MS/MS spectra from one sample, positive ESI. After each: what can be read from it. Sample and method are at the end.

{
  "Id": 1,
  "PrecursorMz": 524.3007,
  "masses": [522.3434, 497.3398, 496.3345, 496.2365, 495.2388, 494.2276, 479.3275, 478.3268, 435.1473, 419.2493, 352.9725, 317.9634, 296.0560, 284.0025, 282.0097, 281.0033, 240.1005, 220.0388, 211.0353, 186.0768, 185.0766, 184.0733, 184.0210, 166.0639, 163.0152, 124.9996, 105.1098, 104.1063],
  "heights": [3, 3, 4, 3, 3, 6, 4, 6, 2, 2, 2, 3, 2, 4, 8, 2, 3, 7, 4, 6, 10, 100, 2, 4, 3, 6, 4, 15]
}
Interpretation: Likely formula C24H46NO9P ([M+H]+, ion C24H47NO9P+). A better scan would help confirm this. (p = 0.92). Eluted at 8.7 min.
Fragment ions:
  104.1063 = C5H14NO+
  124.9996 = C2H6O4P+
  184.0733 = C5H15NO4P+

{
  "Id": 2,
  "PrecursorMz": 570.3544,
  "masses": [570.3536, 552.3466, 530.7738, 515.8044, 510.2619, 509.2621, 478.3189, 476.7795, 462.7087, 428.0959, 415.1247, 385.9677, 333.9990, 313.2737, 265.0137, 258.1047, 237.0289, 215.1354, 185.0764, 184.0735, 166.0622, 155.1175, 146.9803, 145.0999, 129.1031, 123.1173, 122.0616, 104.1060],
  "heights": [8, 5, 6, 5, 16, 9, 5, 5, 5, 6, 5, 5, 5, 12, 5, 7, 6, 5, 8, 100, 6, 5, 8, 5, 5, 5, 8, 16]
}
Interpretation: Tentatively the lipid LPC 22:5 (C30H52NO7P, [M+H]+). (p = 0.56). Eluted at 8.8 min.
Fragment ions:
  104.1060 = C5H14NO+
  123.1173 = C9H15+
  145.0999 = C11H13+
  166.0622 = C5H13NO3P+
  184.0735 = C5H15NO4P+
  237.0289 = C11H10O4P+
  313.2737 = C19H37O3+
  552.3466 = C30H51NO6P+ loss of H2O
  570.3536 = C30H53NO7P+ precursor

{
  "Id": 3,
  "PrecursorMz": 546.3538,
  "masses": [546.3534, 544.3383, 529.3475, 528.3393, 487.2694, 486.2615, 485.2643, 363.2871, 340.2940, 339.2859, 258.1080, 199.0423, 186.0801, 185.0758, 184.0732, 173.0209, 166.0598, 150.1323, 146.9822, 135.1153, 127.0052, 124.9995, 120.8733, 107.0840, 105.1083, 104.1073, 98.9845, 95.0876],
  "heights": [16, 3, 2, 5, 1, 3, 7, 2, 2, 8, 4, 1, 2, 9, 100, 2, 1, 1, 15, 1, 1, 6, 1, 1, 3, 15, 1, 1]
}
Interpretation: Tentatively the lipid LPC 20:3 (C28H52NO7P, [M+H]+). (p = 0.51). Eluted at 8.8 min.
Fragment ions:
  104.1073 = C5H14NO+
  124.9995 = C2H6O4P+
  184.0732 = C5H15NO4P+
  258.1080 = C8H21NO6P+
  546.3534 = C28H53NO7P+ precursor

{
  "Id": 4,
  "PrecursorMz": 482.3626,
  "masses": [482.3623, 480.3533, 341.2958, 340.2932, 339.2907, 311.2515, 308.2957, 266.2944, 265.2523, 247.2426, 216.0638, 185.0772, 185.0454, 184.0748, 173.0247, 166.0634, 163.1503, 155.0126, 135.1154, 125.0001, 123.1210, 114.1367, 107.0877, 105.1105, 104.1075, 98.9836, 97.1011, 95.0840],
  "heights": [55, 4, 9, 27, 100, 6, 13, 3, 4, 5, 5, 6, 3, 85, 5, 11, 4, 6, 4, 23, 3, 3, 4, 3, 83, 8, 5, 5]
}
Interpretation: Probably LPC O-16:0, C24H52NO6P, as [M+H]+. (p = 0.75). Eluted at 8.8 min.
Fragment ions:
  95.0840 = C7H11+
  97.1011 = C7H13+
  98.9836 = H4O4P+
  104.1075 = C5H14NO+
  125.0001 = C2H6O4P+
  135.1154 = C10H15+
  166.0634 = C5H13NO3P+
  247.2426 = C18H31+
  339.2907 = C21H39O3+
  482.3623 = C24H53NO6P+ precursor

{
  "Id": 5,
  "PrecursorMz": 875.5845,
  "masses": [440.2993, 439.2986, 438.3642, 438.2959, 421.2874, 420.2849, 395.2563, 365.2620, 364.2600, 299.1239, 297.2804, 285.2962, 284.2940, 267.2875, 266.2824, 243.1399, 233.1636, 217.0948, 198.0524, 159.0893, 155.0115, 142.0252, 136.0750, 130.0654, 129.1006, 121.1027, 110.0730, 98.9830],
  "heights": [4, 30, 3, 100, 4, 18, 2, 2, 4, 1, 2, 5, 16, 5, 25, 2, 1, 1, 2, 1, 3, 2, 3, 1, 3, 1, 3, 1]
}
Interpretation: Ion formula probably C42H89N2O12P2+. (p = 0.58). Eluted at 8.9 min.
Fragment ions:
  266.2824 = C18H36N+
  284.2940 = C18H38NO+
  420.2849 = C21H43NO5P+

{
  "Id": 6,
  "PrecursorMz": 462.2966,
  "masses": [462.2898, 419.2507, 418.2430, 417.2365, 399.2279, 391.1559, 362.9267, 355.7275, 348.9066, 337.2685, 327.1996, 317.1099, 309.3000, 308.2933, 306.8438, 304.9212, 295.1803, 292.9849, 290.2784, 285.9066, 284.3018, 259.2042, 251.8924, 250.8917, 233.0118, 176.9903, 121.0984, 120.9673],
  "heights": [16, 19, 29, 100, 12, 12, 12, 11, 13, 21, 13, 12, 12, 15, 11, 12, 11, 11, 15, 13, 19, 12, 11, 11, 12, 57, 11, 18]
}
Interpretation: Ion formula probably C23H45NO6P+. A better scan would help confirm this. Eluted at 8.9 min.

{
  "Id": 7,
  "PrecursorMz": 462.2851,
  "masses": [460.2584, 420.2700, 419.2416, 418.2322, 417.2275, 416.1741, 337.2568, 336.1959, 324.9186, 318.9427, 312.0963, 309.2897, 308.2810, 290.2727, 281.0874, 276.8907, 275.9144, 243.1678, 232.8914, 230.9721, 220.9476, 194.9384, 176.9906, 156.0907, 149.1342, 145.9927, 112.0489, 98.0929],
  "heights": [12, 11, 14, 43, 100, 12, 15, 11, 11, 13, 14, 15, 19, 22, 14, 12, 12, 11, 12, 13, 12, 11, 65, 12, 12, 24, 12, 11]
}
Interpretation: Losses from the precursor: C2H7N to 417.2275. Formula: undetermined. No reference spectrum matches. Eluted at 8.9 min.

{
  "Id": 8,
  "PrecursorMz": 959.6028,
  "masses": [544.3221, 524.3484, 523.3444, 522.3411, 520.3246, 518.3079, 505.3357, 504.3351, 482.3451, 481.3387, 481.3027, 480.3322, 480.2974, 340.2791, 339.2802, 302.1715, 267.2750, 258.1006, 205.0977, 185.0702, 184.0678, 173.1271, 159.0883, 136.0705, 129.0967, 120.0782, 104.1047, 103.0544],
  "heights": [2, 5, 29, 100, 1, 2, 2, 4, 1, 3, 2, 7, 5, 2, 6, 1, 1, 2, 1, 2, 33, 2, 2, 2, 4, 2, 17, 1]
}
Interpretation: Ion formula probably C46H93N2O14P2+. A better scan would help confirm this. Much of the strong signal is not assigned to this ion. Eluted at 8.9 min.

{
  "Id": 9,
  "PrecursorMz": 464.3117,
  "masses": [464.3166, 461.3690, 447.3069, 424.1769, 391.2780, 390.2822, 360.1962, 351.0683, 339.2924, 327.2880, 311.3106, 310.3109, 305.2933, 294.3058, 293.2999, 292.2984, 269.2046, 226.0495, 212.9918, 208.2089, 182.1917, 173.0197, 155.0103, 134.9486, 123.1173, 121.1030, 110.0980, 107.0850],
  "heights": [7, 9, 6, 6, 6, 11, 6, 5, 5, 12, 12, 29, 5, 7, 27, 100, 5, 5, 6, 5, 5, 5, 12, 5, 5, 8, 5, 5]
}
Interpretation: Probably LPE O-18:2, C23H46NO6P, as [M+H]+. (p = 0.76). Eluted at 9.0 min.
Fragment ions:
  107.0850 = C8H11+
  123.1173 = C9H15+
  134.9486 = C2O5P+
  155.0103 = C3H8O5P+
  173.0197 = C3H10O6P+
  292.2984 = C20H38N+
  310.3109 = C20H40NO+
  327.2880 = C20H39O3+
  464.3166 = C23H47NO6P+ precursor

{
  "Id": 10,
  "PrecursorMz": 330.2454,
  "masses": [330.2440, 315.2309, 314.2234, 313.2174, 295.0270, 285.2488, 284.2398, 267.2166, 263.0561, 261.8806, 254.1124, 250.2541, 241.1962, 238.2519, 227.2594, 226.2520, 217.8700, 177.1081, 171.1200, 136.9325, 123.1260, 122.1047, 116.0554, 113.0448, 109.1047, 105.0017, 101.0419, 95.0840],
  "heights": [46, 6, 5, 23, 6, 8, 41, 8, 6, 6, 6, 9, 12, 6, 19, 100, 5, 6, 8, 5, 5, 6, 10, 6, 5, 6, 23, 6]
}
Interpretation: Ion formula probably C18H36NO2S+. (p = 0.80). Eluted at 9.1 min.
Fragment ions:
  95.0840 = C7H11+
  101.0419 = C5H9S+
  105.0017 = C3H5O2S+
  171.1200 = C10H19S+
  226.2520 = C15H32N+
  238.2519 = C16H32N+ loss of C2H4O2S
  241.1962 = C15H29S+ loss of C3H7NO2
  250.2541 = C17H32N+ loss of CH4O2S
  284.2398 = C17H34NS+ loss of CH2O2
  313.2174 = C18H33O2S+ loss of NH3
  330.2440 = C18H36NO2S+ precursor

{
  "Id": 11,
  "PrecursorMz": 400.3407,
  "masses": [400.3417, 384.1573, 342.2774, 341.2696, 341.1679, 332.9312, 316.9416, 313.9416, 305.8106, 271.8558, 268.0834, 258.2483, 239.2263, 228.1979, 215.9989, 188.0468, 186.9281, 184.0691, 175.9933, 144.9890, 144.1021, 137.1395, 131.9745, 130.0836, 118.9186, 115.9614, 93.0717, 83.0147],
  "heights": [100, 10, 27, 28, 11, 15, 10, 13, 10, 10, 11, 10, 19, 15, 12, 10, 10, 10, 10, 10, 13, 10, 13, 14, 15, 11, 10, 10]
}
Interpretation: Ion formula C23H46NO4+; adduct and structure open. Eluted at 9.1 min.

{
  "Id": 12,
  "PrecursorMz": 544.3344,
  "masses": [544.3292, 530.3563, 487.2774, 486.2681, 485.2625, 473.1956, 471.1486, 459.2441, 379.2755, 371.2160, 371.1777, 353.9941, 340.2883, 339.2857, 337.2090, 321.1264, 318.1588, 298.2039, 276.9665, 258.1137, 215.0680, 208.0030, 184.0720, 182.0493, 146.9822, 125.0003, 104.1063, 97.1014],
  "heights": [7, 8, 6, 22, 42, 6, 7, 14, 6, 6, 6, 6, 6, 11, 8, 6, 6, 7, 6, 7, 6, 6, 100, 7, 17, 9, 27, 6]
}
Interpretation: Ion formula probably C26H52NNaO7P+. Class: Glycerophospholipids. (p = 0.59). Eluted at 9.1 min.
Fragment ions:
  97.1014 = C7H13+
  104.1063 = C5H14NO+
  146.9822 = C2H5NaO4P+
  339.2857 = C19H40NaO3+
  371.2160 = C16H36O7P+
  459.2441 = C21H41NaO7P+ loss of C5H11N
  485.2625 = C23H43NaO7P+ loss of C3H9N
  487.2774 = C23H45NaO7P+ loss of C3H7N

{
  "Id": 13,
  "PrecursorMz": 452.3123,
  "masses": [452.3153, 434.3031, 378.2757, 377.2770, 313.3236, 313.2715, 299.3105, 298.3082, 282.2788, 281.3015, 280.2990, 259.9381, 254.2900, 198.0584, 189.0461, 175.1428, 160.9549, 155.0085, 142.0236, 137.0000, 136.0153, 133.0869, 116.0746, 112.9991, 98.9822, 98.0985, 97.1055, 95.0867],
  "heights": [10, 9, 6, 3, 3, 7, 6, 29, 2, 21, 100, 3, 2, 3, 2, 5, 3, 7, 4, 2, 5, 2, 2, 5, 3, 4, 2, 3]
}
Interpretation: Probably LPE O-17:1, C22H46NO6P, as [M+H]+. (p = 0.86). Eluted at 9.1 min.
Fragment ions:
  112.9991 = CH6O4P+
  136.0153 = C3H7NO3P+
  280.2990 = C19H38N+
  298.3082 = C19H40NO+
  313.2715 = C19H37O3+
  378.2757 = C19H41NO4P+ loss of C3H6O2
  434.3031 = C22H45NO5P+ loss of H2O
  452.3153 = C22H47NO6P+ precursor

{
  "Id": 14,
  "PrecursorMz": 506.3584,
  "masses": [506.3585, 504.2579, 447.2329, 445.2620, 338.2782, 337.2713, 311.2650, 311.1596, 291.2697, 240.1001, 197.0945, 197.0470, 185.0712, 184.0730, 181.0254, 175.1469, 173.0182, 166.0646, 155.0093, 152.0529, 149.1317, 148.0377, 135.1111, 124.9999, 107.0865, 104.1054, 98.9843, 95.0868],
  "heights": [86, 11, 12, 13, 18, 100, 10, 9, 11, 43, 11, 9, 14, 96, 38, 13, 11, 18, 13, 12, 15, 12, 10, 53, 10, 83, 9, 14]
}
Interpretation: Tentatively the lipid LPC O-18:2 (C26H52NO6P, [M+H]+). (p = 0.69). Eluted at 9.2 min.
Fragment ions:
  95.0868 = C7H11+
  98.9843 = H4O4P+
  107.0865 = C8H11+
  124.9999 = C2H6O4P+
  149.1317 = C11H17+
  155.0093 = C3H8O5P+
  166.0646 = C12H8N+
  175.1469 = C13H19+
  181.0254 = C5H10O5P+
  184.0730 = C5H15NO4P+
  291.2697 = C20H35O+
  311.1596 = C13H28O6P+
  337.2713 = C21H37O3+
  506.3585 = C26H53NO6P+ precursor

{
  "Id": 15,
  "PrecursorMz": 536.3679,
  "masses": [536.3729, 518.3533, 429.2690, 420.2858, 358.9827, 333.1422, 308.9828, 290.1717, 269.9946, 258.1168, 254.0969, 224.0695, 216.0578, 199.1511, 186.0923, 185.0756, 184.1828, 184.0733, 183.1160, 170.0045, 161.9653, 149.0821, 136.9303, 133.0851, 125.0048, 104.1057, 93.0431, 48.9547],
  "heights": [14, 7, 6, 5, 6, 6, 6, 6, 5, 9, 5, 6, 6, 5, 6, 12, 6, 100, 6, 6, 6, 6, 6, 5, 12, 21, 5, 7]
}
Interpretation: Probably LPC 19:1, C27H54NO7P, as [M+H]+. (p = 0.76). Eluted at 9.3 min.
Fragment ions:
  104.1057 = C5H14NO+
  183.1160 = C14H15+
  184.0733 = C5H15NO4P+
  186.0923 = C12H12NO+
  420.2858 = C21H43NO5P+
  536.3729 = C27H55NO7P+ precursor

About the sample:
Organism: Homo sapiens
Acquired on: maXis
This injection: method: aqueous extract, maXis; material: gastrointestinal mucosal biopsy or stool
Data set: Human dataset
